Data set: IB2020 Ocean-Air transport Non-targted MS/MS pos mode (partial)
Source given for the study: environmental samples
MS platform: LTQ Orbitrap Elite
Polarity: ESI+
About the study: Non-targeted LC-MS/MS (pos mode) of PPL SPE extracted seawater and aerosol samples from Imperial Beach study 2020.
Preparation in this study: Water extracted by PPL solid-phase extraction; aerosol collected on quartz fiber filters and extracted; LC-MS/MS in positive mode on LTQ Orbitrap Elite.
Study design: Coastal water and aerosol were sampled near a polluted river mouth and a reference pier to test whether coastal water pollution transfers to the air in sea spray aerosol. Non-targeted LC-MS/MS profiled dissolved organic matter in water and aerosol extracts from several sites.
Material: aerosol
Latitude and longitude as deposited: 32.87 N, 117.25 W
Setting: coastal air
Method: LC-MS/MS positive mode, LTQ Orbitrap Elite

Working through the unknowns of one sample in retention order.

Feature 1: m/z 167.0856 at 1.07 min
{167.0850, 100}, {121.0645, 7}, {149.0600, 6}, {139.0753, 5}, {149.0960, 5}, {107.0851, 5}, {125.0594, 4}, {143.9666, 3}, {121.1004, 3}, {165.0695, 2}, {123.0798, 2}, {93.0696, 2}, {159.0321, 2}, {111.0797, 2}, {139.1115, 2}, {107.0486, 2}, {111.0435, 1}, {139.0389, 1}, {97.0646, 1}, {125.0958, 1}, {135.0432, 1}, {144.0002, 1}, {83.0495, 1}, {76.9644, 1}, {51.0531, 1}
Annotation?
No formula scored well. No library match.

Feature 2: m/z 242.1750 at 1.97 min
{242.1746, 100} C13H24NO3+ (precursor), {168.1379, 30} C10H18NO+ loss of C3H6O2, {218.9946, 10}, {175.0049, 10}, {198.0210, 4}, {237.0044, 4}, {131.9739, 3}, {172.9890, 2}, {156.9938, 2}, {146.9736, 2}, {190.9999, 2}, {126.0910, 2} C7H12NO+, {113.9633, 1}, {170.9736, 1}, {108.9581, 1}, {196.0959, 1}, {224.1271, 1}, {154.9784, 1}, {224.1650, 1}, {150.1277, 1}, {224.0911, 1}
What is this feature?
Best ion formula, uncertain: C13H24NO3+. (p = 0.75)

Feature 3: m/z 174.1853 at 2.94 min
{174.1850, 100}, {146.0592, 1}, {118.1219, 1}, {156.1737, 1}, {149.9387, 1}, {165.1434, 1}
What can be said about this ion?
C10H24NO+; most likely C10H23NO as [M+H]+. No structure assigned.

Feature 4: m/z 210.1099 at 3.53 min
{210.1098, 100} C9H17NNaO3+ (precursor), {126.0548, 35} C6H8NO2+ loss of C3H9NaO, {111.0802, 4} C7H11O+ loss of C2H6NNaO2, {85.1010, 3} C6H13+, {178.0495, 1}, {192.1380, 1}, {108.0443, 1}
Which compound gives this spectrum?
C9H17NNaO3+; most likely C9H17NO3 as [M+Na]+. No structure assigned. This ion alone may not settle the call. (p = 0.73)

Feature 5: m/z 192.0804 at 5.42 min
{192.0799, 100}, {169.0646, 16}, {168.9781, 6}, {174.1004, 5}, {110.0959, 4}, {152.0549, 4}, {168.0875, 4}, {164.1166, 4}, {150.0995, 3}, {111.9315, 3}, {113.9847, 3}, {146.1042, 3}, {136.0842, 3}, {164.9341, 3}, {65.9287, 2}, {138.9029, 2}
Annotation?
No formula scored well. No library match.

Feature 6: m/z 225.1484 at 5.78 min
{225.1476, 100} C13H21O3+ (precursor), {157.0968, 67}, {207.1374, 67} C13H19O2+ loss of H2O, {137.0959, 31} C9H13O+ loss of C4H8O2, {179.1063, 24} C11H15O2+ loss of C2H6O, {207.1012, 22}, {179.1428, 18} C12H19O+ loss of CH2O2, {161.1321, 17} C12H17+ loss of CH2O2 + H2O, {165.1268, 16} C11H17O+ loss of C2H4O2, {189.1276, 14} C13H17O+ loss of 2 H2O, {99.0437, 12} C5H7O2+, {123.0803, 11} C8H11O+, {95.0487, 11} C6H7O+, {147.1166, 10} C11H15+ loss of C2H6O3, {141.1015, 10}, {197.0595, 10}, {197.0958, 9}, {205.0644, 9}, {219.0806, 9}, {133.1006, 9} C10H13+ loss of C3H8O3, {109.0642, 9} C7H9O+, {165.0908, 9} C10H13O2+ loss of C3H8O, {183.1367, 8} C11H19O2+ loss of C2H2O, {151.0750, 8} C9H11O2+ loss of C4H10O, {171.1162, 8} C13H15+ loss of 3 H2O, {197.1176, 7} C11H17O3+ loss of C2H4, {107.0852, 7} C8H11+, {121.1007, 7} C9H13+, {95.0849, 6} C7H11+, {119.0849, 6} C9H11+, {183.1010, 6} C10H15O3+ loss of C3H6, {113.0591, 5} C6H9O2+, {169.0997, 5}, {109.1006, 5} C8H13+, {151.1111, 5} C10H15O+ loss of C3H6O2, {183.1159, 5}
Identity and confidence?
C13H21O3+; most likely C13H20O3 as [M+H]+. No structure assigned. A better scan would help confirm this. (p = 0.87)

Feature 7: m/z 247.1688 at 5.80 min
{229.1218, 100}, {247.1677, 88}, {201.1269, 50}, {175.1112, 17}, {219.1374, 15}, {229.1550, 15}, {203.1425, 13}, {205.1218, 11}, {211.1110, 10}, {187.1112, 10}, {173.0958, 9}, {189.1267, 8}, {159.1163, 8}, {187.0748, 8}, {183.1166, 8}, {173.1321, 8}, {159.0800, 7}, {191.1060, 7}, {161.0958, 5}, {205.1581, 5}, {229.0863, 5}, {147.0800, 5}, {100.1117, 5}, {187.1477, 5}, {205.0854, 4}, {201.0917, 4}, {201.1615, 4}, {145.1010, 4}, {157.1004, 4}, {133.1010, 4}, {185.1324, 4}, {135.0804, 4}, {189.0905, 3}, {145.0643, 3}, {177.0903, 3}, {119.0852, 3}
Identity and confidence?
The ion is C16H23O2+.

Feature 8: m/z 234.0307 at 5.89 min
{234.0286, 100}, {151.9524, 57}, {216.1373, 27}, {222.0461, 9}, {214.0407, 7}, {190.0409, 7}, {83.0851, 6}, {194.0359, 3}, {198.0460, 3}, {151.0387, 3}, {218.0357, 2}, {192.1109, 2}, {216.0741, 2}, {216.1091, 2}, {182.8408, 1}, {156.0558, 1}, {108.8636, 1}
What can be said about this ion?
Neutral losses: CO2 to 190.0409. No formula scored well. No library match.

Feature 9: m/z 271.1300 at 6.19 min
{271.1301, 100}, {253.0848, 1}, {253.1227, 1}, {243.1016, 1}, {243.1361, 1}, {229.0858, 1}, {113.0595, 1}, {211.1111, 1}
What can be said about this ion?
C15H20NaO3+; most likely C15H20O3 as [M+Na]+. No structure assigned.

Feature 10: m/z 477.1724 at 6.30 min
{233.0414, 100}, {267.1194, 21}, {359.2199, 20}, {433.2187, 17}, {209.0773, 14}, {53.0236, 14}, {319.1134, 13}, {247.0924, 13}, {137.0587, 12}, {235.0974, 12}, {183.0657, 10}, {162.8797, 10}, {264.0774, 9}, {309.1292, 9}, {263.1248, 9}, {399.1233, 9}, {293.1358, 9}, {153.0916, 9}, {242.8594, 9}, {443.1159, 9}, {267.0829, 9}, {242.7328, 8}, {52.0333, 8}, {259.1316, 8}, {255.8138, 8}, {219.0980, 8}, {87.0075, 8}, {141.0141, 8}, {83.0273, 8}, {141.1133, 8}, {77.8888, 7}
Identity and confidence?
By mass alone: 141.1133 C6H13N4+, 87.0075 C3H3O3+. No formula scored well. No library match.

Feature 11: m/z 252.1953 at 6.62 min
{252.1966, 100} C15H26NO2+ (precursor), {170.1170, 95} C9H16NO2+ loss of C6H10, {234.1570, 53}, {206.0809, 29}, {152.1071, 24} C9H14NO+, {234.0554, 22}, {224.1769, 15}, {100.1122, 14} C6H14N+, {153.0913, 13} C9H13O2+ loss of C6H13N, {216.1455, 9}, {192.1463, 9}, {55.9886, 8}, {237.0515, 8}, {234.1941, 8}, {150.1421, 8}, {74.9336, 8}, {160.0273, 7}, {65.9904, 7}
Which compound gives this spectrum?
Best ion formula, uncertain: C15H26NO2+. (p = 0.75)

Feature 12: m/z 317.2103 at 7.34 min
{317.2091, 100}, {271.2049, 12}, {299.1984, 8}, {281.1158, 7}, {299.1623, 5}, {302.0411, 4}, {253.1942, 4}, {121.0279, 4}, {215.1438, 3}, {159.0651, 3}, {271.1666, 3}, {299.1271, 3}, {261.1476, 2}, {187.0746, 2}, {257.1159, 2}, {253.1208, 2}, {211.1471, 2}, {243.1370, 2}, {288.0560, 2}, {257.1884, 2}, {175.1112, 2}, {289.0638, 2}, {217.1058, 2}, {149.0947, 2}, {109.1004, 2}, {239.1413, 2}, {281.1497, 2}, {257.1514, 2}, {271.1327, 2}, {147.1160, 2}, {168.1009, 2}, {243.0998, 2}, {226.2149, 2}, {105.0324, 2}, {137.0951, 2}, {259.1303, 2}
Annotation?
The ion is C20H29O3+.

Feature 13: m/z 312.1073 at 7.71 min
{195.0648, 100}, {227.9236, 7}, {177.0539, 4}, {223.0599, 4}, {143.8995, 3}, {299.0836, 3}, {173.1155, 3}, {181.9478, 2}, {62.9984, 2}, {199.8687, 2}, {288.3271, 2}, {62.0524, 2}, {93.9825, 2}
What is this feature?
Formula candidates: C14H18NO7+ 0.78. If right, neutral C14H17NO7, [M+H]+. Under C14H18NO7+: fragments: 195.0648 C10H11O4+, 177.0539 C10H9O3+. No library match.

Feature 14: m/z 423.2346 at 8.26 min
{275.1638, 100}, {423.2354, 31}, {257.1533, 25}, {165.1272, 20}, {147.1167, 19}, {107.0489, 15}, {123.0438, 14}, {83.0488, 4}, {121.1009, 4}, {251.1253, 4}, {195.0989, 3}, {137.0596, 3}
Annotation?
The ion is C21H36NaO7+. A better scan would help confirm this.

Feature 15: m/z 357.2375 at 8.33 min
{325.2112, 100} C17H29N2O4+ loss of CH4O, {255.1705, 33} C13H23N2O3+, {339.1927, 18}, {339.2308, 12}, {109.1005, 11} C8H13+, {339.1594, 10}, {95.0850, 10} C7H11+, {295.1883, 10}, {81.0694, 9} C6H9+, {142.0485, 7}, {125.0956, 7} C8H13O+, {269.1160, 7}, {121.1004, 7} C9H13+, {293.1855, 7} C16H25N2O3+ loss of C2H8O2, {123.0799, 6} C8H11O+, {93.0695, 6} C7H9+, {189.0907, 6} C12H13O2+, {311.2003, 6}, {229.1216, 6} C15H17O2+, {271.1652, 6} C13H23N2O4+ loss of C5H10O, {297.1106, 6}, {129.0538, 5} C6H9O3+, {97.1007, 5} C7H13+, {107.0852, 5} C8H11+, {125.8779, 5}, {237.9831, 5}, {205.0850, 5}, {252.1817, 4}, {105.0336, 4} C7H5O+, {325.1408, 4}, {153.0904, 4} C9H13O2+, {315.1948, 4}, {97.0641, 4} C6H9O+, {70.9760, 4}, {279.1340, 4}, {84.8902, 4}
Best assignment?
The ion is C18H33N2O5+. A better scan would help confirm this. (p = 0.95)

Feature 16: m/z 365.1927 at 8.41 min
{365.1928, 100} C18H30NaO6+ (precursor), {307.2249, 7}, {293.1722, 6} C15H26NaO4+ loss of C3H4O2, {347.2200, 5}, {305.1732, 5} C18H25O4+ loss of H5NaO2, {303.2285, 5}, {277.1773, 4} C15H26NaO3+ loss of C3H4O3, {279.1201, 4} C13H20NaO5+ loss of C5H10O, {263.1628, 3} C16H23O3+, {95.0855, 3} C7H11+, {307.1890, 2} C18H27O4+ loss of H3NaO2, {333.2039, 2}, {249.1470, 2}, {319.2254, 2}, {251.0898, 2}, {235.1310, 2} C12H20NaO3+, {223.0950, 2}, {279.1561, 2} C14H24NaO4+ loss of C4H6O2, {249.1831, 2}, {321.2032, 2} C17H30NaO4+ loss of CO2, {237.1094, 2} C11H18NaO4+, {123.1169, 2} C9H15+, {207.0992, 2} C10H16NaO3+, {195.0999, 2}, {329.2122, 2}, {347.2605, 2}, {251.1257, 2} C12H20NaO4+, {221.0791, 2}, {193.0839, 2} C9H14NaO3+, {209.0791, 2}, {107.0856, 2} C8H11+, {165.0893, 2}, {109.1009, 2} C8H13+, {123.0805, 2} C8H11O+, {81.0700, 2} C6H9+, {195.0634, 2}
What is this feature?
Best ion formula, uncertain: C18H30NaO6+. (p = 0.80)
